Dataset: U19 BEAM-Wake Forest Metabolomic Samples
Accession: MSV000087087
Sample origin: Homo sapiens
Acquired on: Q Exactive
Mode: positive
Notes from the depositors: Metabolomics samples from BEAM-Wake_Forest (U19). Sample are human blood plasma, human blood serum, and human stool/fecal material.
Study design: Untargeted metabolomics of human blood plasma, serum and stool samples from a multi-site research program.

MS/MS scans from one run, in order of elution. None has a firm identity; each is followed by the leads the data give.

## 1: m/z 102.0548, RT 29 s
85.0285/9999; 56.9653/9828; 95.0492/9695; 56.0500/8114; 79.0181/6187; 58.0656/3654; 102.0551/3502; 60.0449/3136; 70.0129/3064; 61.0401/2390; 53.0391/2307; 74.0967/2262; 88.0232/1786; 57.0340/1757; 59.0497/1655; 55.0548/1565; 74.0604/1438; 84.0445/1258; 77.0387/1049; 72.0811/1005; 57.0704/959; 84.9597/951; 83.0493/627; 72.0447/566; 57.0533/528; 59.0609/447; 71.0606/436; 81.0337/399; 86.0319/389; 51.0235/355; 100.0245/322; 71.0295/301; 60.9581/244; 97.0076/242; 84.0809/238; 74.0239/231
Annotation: Ion C4H8NO2+, likely [M+H]+ of C4H7NO2; structure open.

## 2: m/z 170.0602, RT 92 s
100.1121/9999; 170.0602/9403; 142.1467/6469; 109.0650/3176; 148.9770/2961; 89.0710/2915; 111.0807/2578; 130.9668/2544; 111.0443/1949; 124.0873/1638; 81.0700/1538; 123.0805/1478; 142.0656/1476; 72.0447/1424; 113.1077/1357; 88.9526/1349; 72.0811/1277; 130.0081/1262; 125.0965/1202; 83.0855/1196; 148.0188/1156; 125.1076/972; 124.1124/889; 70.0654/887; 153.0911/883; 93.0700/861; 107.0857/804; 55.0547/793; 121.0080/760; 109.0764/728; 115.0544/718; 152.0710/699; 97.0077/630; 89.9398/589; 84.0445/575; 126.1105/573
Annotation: Tentative composition C11H8NO+. This ion alone may not settle the call. Much of the strong signal is not assigned to this ion.

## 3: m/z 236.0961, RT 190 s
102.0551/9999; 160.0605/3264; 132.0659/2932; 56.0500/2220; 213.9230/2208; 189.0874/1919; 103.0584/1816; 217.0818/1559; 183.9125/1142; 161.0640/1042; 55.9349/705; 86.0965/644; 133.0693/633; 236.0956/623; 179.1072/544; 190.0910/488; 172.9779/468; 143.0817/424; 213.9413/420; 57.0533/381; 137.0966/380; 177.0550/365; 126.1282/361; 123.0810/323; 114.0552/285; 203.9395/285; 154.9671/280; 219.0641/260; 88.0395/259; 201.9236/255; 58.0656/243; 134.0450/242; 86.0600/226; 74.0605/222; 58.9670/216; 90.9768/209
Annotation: Tentatively Ethylenediaminetriacetic acid, O=C(O)CNCCN(CC(=O)O)CC(=O)O (C8H14N2O6, [M+H]+). Class: Carboxylic acids and derivatives. The selected precursor is its M+1 isotope peak. Estimated probability 0.66.

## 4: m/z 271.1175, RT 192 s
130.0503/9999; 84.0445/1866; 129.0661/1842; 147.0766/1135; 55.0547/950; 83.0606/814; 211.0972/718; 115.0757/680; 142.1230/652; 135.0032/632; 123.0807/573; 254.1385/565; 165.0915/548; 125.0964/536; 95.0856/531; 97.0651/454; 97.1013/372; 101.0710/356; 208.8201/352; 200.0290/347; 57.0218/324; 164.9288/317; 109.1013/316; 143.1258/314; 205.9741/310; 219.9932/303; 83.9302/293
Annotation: Small ions: 165.0915 C10H13O2+, 147.0766 C5H11N2O3+, 129.0661 C5H9N2O2+, 125.0964 C8H13O+, 123.0807 C8H11O+, 115.0757 C6H11O2+, 95.0856 C7H11+, 84.0445 C4H6NO+, 83.0606 C4H7N2+, 55.0547 C4H7+. Possible markers: 84.0445 (glutamate or glutamine fragment). No formula scored well. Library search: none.

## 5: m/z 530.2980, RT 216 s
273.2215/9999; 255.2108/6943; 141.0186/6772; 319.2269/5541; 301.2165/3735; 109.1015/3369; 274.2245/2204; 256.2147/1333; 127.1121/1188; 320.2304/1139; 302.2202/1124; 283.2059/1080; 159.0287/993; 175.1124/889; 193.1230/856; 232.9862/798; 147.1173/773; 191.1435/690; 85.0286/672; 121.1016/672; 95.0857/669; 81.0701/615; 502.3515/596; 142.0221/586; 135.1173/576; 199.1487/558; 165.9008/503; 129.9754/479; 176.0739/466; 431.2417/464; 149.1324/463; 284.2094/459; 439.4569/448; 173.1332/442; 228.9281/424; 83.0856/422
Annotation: Small ions: 147.1173 C11H15+, 141.0186 C6H5O4+, 135.1173 C10H15+, 127.1121 C8H15O+, 121.1016 C9H13+, 109.1015 C8H13+, 95.0857 C7H11+, 85.0286 C4H5O2+, 81.0701 C6H9+. No formula scored well. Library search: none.

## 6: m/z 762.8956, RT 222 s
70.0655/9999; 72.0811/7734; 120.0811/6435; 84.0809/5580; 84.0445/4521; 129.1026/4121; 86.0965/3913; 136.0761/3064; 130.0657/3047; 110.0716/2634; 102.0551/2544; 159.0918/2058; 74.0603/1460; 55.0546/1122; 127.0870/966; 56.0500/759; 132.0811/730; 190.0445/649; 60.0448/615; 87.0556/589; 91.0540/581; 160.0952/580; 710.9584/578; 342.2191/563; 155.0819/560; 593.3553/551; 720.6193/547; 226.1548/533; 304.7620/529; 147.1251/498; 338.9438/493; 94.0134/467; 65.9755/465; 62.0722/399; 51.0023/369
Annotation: Small ions: 159.0918 C10H11N2+, 155.0819 C7H11N2O2+, 136.0761 C8H10NO+, 132.0811 C9H10N+, 130.0657 C9H8N+, 129.1026 C6H13N2O+, 127.0870 C6H11N2O+, 120.0811 C8H10N+, 110.0716 C5H8N3+, 102.0551 C4H8NO2+, 91.0540 C7H7+, 87.0556 C3H7N2O+, 86.0965 C5H12N+, 84.0809 C5H10N+, 84.0445 C4H6NO+, 74.0603 C3H8NO+, 72.0811 C4H10N+, 70.0655 C4H8N+, 60.0448 C2H6NO+, 56.0500 C3H6N+, 55.0546 C4H7+. Possible markers: 159.0918 (tryptophan immonium), 136.0761 (tyrosine immonium), 130.0657 (indole methylene). No formula scored well. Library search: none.

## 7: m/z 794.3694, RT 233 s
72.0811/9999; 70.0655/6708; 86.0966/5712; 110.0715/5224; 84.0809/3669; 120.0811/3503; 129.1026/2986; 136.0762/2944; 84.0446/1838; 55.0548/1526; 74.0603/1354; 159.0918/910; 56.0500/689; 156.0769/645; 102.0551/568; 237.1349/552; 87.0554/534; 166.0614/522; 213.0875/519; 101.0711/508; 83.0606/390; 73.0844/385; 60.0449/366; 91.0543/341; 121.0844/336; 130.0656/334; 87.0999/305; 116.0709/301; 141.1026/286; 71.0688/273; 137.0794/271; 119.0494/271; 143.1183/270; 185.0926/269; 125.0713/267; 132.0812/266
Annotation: Small ions: 159.0918 C10H11N2+, 156.0769 C6H10N3O2+, 136.0762 C8H10NO+, 129.1026 C6H13N2O+, 120.0811 C8H10N+, 110.0715 C5H8N3+, 102.0551 C4H8NO2+, 101.0711 C4H9N2O+, 87.0554 C3H7N2O+, 86.0966 C5H12N+, 84.0809 C5H10N+, 84.0446 C4H6NO+, 74.0603 C3H8NO+, 72.0811 C4H10N+, 70.0655 C4H8N+, 56.0500 C3H6N+, 55.0548 C4H7+. Possible markers: 136.0762 (tyrosine immonium), 120.0811 (phenylalanine immonium), 110.0715 (histidine immonium). No formula scored well. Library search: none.

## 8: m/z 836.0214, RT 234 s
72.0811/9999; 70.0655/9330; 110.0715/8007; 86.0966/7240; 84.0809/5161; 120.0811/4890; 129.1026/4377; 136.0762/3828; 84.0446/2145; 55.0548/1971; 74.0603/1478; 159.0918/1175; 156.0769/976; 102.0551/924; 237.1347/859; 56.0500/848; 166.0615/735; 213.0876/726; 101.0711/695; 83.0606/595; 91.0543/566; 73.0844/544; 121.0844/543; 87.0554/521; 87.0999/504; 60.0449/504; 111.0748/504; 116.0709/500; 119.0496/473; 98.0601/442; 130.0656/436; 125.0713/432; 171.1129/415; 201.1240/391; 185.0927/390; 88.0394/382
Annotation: Small ions: 159.0918 C10H11N2+, 156.0769 C6H10N3O2+, 136.0762 C8H10NO+, 129.1026 C6H13N2O+, 120.0811 C8H10N+, 110.0715 C5H8N3+, 102.0551 C4H8NO2+, 101.0711 C4H9N2O+, 91.0543 C7H7+, 87.0554 C3H7N2O+, 86.0966 C5H12N+, 84.0809 C5H10N+, 84.0446 C4H6NO+, 83.0606 C4H7N2+, 74.0603 C3H8NO+, 72.0811 C4H10N+, 70.0655 C4H8N+, 60.0449 C2H6NO+, 56.0500 C3H6N+, 55.0548 C4H7+. Possible markers: 136.0762 (tyrosine immonium), 120.0811 (phenylalanine immonium), 110.0715 (histidine immonium). No formula scored well. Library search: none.

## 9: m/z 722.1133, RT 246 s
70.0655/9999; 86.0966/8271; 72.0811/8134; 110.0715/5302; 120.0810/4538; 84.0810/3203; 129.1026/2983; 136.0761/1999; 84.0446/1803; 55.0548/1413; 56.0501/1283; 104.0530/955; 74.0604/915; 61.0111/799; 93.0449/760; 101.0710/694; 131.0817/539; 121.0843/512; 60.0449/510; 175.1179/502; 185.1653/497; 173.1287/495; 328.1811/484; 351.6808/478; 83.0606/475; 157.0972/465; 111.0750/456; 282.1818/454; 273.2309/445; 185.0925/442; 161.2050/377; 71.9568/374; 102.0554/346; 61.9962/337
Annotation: Small ions: 136.0761 C8H10NO+, 131.0817 C5H11N2O2+, 129.1026 C6H13N2O+, 120.0810 C8H10N+, 110.0715 C5H8N3+, 101.0710 C4H9N2O+, 93.0449 C5H5N2+, 86.0966 C5H12N+, 84.0810 C5H10N+, 84.0446 C4H6NO+, 74.0604 C3H8NO+, 72.0811 C4H10N+, 70.0655 C4H8N+, 60.0449 C2H6NO+, 56.0501 C3H6N+, 55.0548 C4H7+. Possible markers: 136.0761 (tyrosine immonium), 120.0810 (phenylalanine immonium), 110.0715 (histidine immonium). No formula scored well. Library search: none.

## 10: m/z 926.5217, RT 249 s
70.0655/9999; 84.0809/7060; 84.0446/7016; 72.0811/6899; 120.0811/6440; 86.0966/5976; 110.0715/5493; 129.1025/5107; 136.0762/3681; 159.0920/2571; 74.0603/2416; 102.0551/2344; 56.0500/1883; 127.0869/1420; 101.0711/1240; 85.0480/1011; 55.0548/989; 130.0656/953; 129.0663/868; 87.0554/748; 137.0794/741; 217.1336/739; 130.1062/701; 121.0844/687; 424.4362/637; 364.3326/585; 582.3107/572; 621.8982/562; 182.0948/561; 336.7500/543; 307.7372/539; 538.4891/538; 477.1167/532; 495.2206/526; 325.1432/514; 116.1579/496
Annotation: Small ions: 159.0920 C10H11N2+, 136.0762 C8H10NO+, 130.0656 C9H8N+, 129.1025 C6H13N2O+, 129.0663 C5H9N2O2+, 127.0869 C6H11N2O+, 120.0811 C8H10N+, 110.0715 C5H8N3+, 102.0551 C4H8NO2+, 101.0711 C4H9N2O+, 87.0554 C3H7N2O+, 86.0966 C5H12N+, 84.0809 C5H10N+, 84.0446 C4H6NO+, 74.0603 C3H8NO+, 72.0811 C4H10N+, 70.0655 C4H8N+, 56.0500 C3H6N+, 55.0548 C4H7+. Possible markers: 159.0920 (tryptophan immonium), 136.0762 (tyrosine immonium), 120.0811 (phenylalanine immonium). No formula scored well. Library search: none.

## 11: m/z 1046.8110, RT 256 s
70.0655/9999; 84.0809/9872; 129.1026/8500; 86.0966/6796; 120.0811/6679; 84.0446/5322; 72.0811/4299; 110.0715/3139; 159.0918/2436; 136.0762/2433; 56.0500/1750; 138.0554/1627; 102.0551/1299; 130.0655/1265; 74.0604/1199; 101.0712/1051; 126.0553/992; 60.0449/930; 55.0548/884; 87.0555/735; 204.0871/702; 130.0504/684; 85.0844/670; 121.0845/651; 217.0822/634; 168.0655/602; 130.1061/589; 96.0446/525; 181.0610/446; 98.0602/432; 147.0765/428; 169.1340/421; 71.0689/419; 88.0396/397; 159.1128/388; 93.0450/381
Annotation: Small ions: 168.0655 C8H10NO3+, 159.0918 C10H11N2+, 138.0554 C7H8NO2+, 136.0762 C8H10NO+, 130.0655 C9H8N+, 130.0504 C5H8NO3+, 129.1026 C6H13N2O+, 126.0553 C6H8NO2+, 120.0811 C8H10N+, 110.0715 C5H8N3+, 102.0551 C4H8NO2+, 101.0712 C4H9N2O+, 96.0446 C5H6NO+, 87.0555 C3H7N2O+, 86.0966 C5H12N+, 84.0809 C5H10N+, 84.0446 C4H6NO+, 74.0604 C3H8NO+, 72.0811 C4H10N+, 70.0655 C4H8N+, 60.0449 C2H6NO+, 56.0500 C3H6N+, 55.0548 C4H7+. Possible markers: 159.0918 (tryptophan immonium), 136.0762 (tyrosine immonium), 120.0811 (phenylalanine immonium). No formula scored well. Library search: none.

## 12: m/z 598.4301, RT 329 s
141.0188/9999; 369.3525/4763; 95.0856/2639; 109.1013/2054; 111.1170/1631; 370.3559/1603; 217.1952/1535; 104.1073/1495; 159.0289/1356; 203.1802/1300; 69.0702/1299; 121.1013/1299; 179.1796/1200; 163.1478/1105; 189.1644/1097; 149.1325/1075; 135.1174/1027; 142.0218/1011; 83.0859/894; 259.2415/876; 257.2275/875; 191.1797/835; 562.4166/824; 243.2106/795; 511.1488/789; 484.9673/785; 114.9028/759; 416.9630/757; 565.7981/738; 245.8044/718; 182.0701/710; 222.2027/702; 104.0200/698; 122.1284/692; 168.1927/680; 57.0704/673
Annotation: Tentative composition C33H60NO8+. Estimated probability 0.59.
Peak assignments: 369.3525 C27H45+ | 259.2415 C19H31+ | 257.2275 C19H29+ | 243.2106 C18H27+ | 217.1952 C16H25+ | 203.1802 C15H23+ | 191.1797 C14H23+ | 189.1644 C14H21+ | 179.1796 C13H23+ | 163.1478 C12H19+ | 159.0289 C6H7O5+ | 149.1325 C11H17+ | 141.0188 C6H5O4+ | 135.1174 C10H15+ | 121.1013 C9H13+ | 111.1170 C8H15+ | 109.1013 C8H13+ | 95.0856 C7H11+ | 83.0859 C6H11+ | 69.0702 C5H9+ | 57.0704 C4H9+

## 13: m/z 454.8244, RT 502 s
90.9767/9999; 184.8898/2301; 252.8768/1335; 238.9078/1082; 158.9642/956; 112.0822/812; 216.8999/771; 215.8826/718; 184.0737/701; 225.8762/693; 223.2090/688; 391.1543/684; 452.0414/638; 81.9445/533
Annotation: Likely inorganic or metal-containing ion. Estimated probability 0.80.
